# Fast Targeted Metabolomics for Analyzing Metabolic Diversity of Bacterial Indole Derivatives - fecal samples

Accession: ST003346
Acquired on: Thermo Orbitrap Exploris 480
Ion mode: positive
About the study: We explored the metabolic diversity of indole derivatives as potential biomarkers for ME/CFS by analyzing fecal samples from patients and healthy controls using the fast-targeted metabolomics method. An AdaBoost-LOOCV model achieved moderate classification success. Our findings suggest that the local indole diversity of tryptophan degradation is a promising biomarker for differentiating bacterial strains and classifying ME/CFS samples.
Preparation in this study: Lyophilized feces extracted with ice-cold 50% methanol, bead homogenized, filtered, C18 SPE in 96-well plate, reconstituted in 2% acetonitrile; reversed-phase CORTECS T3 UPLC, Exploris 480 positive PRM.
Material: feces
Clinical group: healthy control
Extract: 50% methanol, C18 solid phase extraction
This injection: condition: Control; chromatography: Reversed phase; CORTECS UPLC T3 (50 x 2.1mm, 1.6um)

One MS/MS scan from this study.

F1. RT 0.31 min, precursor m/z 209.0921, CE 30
84.0810 0.27 (C5H10N+)
86.0967 0.20
148.1126 0.05
149.0601 0.03
150.0555 1.00 (C8H8NO2+ (C2H5NO lost))
164.1074 0.03
175.1196 0.05
181.0979 0.03
191.1185 0.07
209.0924 0.13 (C10H13N2O3+ precursor)
Call: Ion C10H13N2O3+, likely [M+H]+ of C10H12N2O3; structure open. A better scan would help confirm this. Confidence 0.74.
